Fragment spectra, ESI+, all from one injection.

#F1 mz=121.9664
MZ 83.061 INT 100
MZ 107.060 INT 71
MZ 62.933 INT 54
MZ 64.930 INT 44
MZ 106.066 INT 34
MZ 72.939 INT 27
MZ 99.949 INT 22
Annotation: Likely inorganic or metal-containing ion. This scan alone may not settle the call. (p = 0.78). RT 730 s.

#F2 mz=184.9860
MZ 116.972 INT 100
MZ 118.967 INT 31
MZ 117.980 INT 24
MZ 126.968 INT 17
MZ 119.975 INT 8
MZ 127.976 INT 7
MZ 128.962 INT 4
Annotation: Likely inorganic or metal-containing ion. (p = 0.80). RT 716 s.

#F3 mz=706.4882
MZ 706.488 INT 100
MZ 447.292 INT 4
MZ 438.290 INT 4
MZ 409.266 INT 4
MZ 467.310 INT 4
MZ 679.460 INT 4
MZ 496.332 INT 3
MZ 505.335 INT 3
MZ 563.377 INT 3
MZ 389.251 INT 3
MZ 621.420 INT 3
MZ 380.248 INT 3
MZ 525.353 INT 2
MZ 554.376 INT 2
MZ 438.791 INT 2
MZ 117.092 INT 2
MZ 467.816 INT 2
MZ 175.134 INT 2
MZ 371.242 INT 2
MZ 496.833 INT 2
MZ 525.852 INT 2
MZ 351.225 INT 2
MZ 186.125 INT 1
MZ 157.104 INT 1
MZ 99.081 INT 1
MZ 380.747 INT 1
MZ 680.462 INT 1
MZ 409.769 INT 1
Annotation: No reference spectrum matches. No confident formula. Low-mass fragments fit 117.092 C6H13O2+, 99.081 C6H11O+. RT 716 s.

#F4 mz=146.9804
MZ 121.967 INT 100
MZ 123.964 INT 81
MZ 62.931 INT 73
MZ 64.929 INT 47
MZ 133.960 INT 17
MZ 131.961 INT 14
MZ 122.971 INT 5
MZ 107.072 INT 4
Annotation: Likely inorganic or metal-containing ion. (p = 0.80). RT 730 s.

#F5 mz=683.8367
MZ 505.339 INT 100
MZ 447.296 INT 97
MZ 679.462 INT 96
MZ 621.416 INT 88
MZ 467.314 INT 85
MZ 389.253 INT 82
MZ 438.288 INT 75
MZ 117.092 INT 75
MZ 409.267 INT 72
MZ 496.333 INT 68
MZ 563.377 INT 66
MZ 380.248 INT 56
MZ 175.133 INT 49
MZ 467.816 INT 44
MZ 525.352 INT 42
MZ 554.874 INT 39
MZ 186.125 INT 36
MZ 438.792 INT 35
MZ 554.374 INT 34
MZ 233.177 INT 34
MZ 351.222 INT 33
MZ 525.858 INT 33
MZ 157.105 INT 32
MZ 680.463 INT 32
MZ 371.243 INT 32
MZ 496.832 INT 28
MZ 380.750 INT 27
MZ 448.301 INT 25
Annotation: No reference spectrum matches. No confident formula. Low-mass fragments fit 117.092 C6H13O2+. RT 690 s.

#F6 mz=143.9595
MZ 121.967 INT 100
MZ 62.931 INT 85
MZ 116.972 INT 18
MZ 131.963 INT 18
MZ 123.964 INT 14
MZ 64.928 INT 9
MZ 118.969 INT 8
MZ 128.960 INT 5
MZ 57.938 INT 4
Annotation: Likely inorganic or metal-containing ion. (p = 0.80). RT 712 s.

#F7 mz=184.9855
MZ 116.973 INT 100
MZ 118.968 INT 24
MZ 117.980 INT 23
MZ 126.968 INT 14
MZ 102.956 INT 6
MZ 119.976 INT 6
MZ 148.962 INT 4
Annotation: Likely inorganic or metal-containing ion. (p = 0.80). RT 721 s.

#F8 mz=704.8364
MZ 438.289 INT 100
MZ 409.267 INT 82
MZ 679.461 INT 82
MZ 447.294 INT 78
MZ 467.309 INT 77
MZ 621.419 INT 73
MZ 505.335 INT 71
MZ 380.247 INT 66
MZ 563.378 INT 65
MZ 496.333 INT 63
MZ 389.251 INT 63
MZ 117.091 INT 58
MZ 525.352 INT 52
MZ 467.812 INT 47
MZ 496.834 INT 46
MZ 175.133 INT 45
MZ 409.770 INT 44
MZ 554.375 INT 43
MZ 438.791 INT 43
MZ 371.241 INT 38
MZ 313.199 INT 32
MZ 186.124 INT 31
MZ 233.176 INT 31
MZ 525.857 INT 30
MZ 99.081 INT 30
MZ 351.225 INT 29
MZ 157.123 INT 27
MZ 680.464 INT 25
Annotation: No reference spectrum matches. No confident formula. Low-mass fragments fit 157.123 C9H17O2+, 99.081 C6H11O+. RT 714 s.

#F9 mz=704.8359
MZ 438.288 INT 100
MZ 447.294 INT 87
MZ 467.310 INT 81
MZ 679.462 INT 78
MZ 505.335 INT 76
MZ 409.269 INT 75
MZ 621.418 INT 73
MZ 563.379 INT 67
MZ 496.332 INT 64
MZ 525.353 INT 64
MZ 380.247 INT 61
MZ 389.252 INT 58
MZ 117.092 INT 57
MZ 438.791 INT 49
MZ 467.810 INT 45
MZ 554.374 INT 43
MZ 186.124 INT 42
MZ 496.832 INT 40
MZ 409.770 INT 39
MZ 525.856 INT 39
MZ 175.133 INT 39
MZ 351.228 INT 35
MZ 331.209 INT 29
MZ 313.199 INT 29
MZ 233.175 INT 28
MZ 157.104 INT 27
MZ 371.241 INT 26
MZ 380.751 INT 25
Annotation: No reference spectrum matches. No confident formula. Low-mass fragments fit 117.092 C6H13O2+. RT 716 s.

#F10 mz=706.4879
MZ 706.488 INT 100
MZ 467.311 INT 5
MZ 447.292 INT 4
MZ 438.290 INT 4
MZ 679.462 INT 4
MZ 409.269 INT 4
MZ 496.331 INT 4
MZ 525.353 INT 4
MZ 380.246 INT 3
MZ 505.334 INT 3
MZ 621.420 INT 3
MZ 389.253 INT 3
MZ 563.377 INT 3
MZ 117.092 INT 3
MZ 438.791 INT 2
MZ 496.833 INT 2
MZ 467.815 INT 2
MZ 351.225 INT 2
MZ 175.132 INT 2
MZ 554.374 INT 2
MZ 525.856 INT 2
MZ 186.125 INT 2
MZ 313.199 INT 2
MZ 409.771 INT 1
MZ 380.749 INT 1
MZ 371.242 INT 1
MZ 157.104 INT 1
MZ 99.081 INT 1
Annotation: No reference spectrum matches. No confident formula. Low-mass fragments fit 117.092 C6H13O2+, 99.081 C6H11O+. RT 717 s.

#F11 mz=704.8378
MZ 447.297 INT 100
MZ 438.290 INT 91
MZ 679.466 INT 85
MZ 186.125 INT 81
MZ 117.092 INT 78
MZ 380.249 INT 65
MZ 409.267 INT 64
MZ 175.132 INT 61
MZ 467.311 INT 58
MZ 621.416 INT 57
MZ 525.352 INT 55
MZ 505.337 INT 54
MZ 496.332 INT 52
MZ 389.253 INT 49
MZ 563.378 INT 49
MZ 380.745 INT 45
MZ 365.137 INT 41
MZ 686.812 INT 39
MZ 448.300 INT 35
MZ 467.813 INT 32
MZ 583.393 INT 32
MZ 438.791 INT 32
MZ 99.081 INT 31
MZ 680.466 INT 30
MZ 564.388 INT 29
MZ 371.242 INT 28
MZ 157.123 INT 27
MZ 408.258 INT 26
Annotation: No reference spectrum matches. No confident formula. Low-mass fragments fit 157.123 C9H17O2+, 117.092 C6H13O2+, 99.081 C6H11O+. RT 707 s.

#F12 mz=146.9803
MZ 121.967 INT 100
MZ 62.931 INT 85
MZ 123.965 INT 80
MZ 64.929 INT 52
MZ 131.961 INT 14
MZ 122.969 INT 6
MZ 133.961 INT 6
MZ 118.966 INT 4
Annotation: Likely inorganic or metal-containing ion. (p = 0.80). RT 726 s.

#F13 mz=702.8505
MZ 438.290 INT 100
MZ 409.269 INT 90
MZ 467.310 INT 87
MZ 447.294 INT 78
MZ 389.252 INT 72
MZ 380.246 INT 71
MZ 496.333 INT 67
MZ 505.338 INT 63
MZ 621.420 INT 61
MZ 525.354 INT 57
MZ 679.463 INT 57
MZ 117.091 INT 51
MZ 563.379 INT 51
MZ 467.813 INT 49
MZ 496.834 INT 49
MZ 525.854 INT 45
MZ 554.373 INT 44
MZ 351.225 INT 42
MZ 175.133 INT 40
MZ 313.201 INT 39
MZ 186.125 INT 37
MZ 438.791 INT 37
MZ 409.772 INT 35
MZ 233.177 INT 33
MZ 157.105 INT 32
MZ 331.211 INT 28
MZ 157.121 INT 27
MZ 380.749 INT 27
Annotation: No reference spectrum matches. No confident formula. RT 714 s.

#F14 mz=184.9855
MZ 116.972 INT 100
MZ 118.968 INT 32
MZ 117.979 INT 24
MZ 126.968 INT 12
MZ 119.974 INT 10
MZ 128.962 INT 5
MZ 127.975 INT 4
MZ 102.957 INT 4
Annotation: Likely inorganic or metal-containing ion. (p = 0.80). RT 719 s.

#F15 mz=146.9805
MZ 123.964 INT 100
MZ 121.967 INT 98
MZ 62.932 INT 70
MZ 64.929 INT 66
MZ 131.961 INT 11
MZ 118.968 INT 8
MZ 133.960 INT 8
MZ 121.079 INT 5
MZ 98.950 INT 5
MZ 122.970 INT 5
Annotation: Likely inorganic or metal-containing ion. (p = 0.80). RT 724 s.

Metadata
Organism or sample type: Homo sapiens
Mass spectrometer: maXis
Preparation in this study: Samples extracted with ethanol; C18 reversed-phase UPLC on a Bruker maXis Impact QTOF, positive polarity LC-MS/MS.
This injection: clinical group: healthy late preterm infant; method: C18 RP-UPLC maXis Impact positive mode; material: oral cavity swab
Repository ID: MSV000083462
